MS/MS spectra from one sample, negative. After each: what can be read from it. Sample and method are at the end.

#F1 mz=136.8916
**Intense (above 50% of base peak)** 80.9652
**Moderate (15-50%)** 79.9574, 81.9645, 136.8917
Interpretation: Likely inorganic or metal-containing ion. The spectrum may be mixed. tR 1.7 min. Energy setting: 40.

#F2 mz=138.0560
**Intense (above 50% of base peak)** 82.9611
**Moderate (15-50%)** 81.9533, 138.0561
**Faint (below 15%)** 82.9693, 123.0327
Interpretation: Ion formula probably C7H8NO2-. Much of the strong signal is not assigned to this ion. The spectrum may be mixed. tR 1.7 min. Energy setting: 40.

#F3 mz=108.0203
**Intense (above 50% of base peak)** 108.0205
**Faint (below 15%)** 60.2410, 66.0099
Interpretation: C4H2N3O-; most likely C4H3N3O as [M-H]-. No structure assigned. A better scan would help confirm this. tR 1.8 min. Energy setting: 40.

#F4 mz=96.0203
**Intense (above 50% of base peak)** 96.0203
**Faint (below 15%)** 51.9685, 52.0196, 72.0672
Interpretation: Ion formula probably C3H2N3O-. tR 1.7 min. Energy setting: 40.

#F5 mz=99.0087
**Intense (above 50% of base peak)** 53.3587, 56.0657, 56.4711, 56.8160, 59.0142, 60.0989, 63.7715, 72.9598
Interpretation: Composition C4H3O3-; not identified further. Much of the strong signal is not assigned to this ion. tR 1.7 min. Energy setting: 40.

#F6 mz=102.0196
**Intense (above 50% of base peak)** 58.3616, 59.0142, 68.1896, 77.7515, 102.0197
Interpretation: Composition C3H4NO3-; not identified further. A better scan would help confirm this. Much of the strong signal is not assigned to this ion. tR 1.7 min. Energy setting: 40.

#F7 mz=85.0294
**Intense (above 50% of base peak)** 85.0299 [C4H5O2- (precursor)]
**Moderate (15-50%)** 57.0347 [C3H5O-], 57.9934
**Faint (below 15%)** 55.0187 [C3H3O-]
Interpretation: C4H5O2-; most likely C4H6O2 as [M-H]-. No structure assigned. The spectrum may be mixed. tR 1.7 min. Energy setting: 10.
Possible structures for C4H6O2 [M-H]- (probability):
- Methacrylic acid, C=C(C)C(=O)O: 31%
- Crotonic acid, CC=CC(=O)O: 14%
- none of these: 55%

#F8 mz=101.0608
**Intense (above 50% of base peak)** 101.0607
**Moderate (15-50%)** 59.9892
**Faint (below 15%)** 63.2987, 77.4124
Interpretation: Composition C5H9O2-; not identified further. A better scan would help confirm this. The spectrum may be mixed. tR 1.7 min. Energy setting: 50.

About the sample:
Mass spectrometer: Thermo Orbitrap Exploris 120
Run type: pooled QC
Sample metadata: material: Colon; chromatography: HILIC; Premier ZHILIC column (2.1 × 100 mm, 1.7 μm)
Study: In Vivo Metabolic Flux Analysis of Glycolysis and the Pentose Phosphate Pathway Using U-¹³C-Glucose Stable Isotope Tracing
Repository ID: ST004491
